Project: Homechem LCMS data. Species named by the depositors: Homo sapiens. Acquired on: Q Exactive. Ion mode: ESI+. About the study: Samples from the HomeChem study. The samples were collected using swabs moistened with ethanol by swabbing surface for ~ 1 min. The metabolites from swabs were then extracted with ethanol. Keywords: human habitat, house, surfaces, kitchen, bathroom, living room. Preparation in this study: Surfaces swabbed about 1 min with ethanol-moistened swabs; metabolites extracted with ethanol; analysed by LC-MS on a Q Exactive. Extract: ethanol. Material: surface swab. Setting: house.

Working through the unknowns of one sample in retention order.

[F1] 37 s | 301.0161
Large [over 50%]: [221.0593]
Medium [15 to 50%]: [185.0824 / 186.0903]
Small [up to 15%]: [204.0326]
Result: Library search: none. Formula candidates: C10H10ClN4O3S+ 0.34. Precursor loses SO3 to 221.0593.

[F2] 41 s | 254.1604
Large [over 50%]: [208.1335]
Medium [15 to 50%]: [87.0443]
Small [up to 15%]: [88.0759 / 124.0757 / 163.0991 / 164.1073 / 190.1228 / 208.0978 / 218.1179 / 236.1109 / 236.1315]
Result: Ion formula probably C10H24NO6+. Another ion of the same compound would help confirm this.

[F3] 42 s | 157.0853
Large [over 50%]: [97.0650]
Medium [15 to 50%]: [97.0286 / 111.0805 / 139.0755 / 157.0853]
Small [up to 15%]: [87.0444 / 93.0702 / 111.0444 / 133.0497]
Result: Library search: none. No confident formula. Precursor loses H2O to 139.0755, CH2O2 to 111.0805, C2H4O2 to 97.0650. Small ions: 111.0805 C7H11O+, 111.0444 C6H7O2+, 97.0650 C6H9O+, 97.0286 C5H5O2+, 87.0444 C4H7O2+.

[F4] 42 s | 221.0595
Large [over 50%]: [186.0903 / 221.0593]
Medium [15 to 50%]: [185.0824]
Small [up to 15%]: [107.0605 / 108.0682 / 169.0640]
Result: Composition C10H10ClN4+; not identified further. This scan alone may not settle the call.
Peak assignments: 221.0593: precursor | 186.0903: C10H10N4+• | 185.0824: C10H9N4+ | 108.0682: C6H8N2+• | 107.0605: C6H7N2+

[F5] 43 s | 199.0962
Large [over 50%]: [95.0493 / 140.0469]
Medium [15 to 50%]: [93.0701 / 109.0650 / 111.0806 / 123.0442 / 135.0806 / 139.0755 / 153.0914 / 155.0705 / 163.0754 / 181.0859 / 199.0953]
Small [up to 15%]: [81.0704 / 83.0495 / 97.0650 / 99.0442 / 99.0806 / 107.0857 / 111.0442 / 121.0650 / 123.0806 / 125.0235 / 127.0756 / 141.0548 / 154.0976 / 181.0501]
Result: Likely formula C10H14O4 ([M+H]+, ion C10H15O4+). This scan alone may not settle the call.
Peak assignments: 199.0953: precursor | 181.0859: C10H13O3+ | 163.0754: C10H11O2+ | 155.0705: C8H11O3+ | 153.0914: C9H13O2+ | 141.0548: C7H9O3+ | 140.0469: C7H8O3+• | 139.0755: C8H11O2+ | 135.0806: C9H11O+ | 127.0756: C7H11O2+ | 125.0235: C6H5O3+ | 123.0806: C8H11O+ | 123.0442: C7H7O2+ | 121.0650: C8H9O+ | 111.0806: C7H11O+ | 111.0442: C6H7O2+ | 109.0650: C7H9O+ | 107.0857: C8H11+ | 99.0806: C6H11O+ | 99.0442: C5H7O2+ | 97.0650: C6H9O+ | 95.0493: C6H7O+ | 93.0701: C7H9+ | 83.0495: C5H7O+ | 81.0704: C6H9+

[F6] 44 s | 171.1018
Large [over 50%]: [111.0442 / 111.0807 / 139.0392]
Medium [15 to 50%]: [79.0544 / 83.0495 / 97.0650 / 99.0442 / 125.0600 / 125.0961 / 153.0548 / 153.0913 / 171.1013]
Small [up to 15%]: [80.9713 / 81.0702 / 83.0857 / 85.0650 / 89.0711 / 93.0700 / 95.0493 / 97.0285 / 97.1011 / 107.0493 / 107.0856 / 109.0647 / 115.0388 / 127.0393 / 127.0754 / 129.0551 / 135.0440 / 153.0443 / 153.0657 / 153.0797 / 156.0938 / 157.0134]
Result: Likely formula C9H14O3 ([M+H]+, ion C9H15O3+).
Peak assignments: 171.1013: precursor | 153.0913: C9H13O2+ | 129.0551: C6H9O3+ | 127.0754: C7H11O2+ | 127.0393: C6H7O3+ | 125.0961: C8H13O+ | 125.0600: C7H9O2+ | 115.0388: C5H7O3+ | 111.0807: C7H11O+ | 111.0442: C6H7O2+ | 109.0647: C7H9O+ | 107.0856: C8H11+ | 107.0493: C7H7O+ | 99.0442: C5H7O2+ | 97.1011: C7H13+ | 97.0650: C6H9O+ | 97.0285: C5H5O2+ | 95.0493: C6H7O+ | 93.0700: C7H9+ | 85.0650: C5H9O+ | 83.0857: C6H11+ | 83.0495: C5H7O+ | 81.0702: C6H9+ | 79.0544: C6H7+

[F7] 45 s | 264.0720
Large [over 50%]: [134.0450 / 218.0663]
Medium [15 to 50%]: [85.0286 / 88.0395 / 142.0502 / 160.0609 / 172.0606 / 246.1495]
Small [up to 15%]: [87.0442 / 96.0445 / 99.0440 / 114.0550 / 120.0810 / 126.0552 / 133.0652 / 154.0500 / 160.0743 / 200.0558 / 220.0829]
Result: Tentatively 2-[bis(carboxymethyl)amino]pentanedioic acid, O=C(O)CCC(C(=O)O)N(CC(=O)O)CC(=O)O (C9H13NO8, [M+H]+). Class: Carboxylic acids and derivatives.
Peak assignments: 220.0829: C8H14NO6+ | 218.0663: C8H12NO6+ | 200.0558: C8H10NO5+ | 172.0606: C7H10NO4+ | 160.0609: C6H10NO4+ | 154.0500: C7H8NO3+ | 142.0502: C6H8NO3+ | 134.0450: C4H8NO4+ | 126.0552: C6H8NO2+ | 114.0550: C5H8NO2+ | 99.0440: C5H7O2+ | 96.0445: C5H6NO+ | 88.0395: C3H6NO2+ | 87.0442: C4H7O2+ | 85.0286: C4H5O2+
Chance of each structure for C9H13NO8 [M+H]+: 0.52 2-[bis(carboxymethyl)amino]pentanedioic acid, O=C(O)CCC(C(=O)O)N(CC(=O)O)CC(=O)O | 0.05 2-[bis(formyloxymethyl)amino]pentanedioic acid, O=COCN(COC=O)C(CCC(=O)O)C(=O)O | 0.43 something else

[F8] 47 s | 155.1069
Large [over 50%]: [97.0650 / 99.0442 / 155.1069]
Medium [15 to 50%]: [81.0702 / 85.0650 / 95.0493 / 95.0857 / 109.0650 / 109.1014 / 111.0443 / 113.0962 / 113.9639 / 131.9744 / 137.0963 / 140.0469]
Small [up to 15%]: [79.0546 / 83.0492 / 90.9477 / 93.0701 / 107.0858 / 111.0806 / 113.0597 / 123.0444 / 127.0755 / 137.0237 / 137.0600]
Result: Likely formula C9H14O2 ([M+H]+, ion C9H15O2+).
Peak assignments: 155.1069: precursor | 137.0963: C9H13O+ | 127.0755: C7H11O2+ | 113.0962: C7H13O+ | 113.0597: C6H9O2+ | 111.0806: C7H11O+ | 111.0443: C6H7O2+ | 109.1014: C8H13+ | 109.0650: C7H9O+ | 107.0858: C8H11+ | 99.0442: C5H7O2+ | 97.0650: C6H9O+ | 95.0857: C7H11+ | 95.0493: C6H7O+ | 93.0701: C7H9+ | 85.0650: C5H9O+ | 83.0492: C5H7O+ | 81.0702: C6H9+ | 79.0546: C6H7+
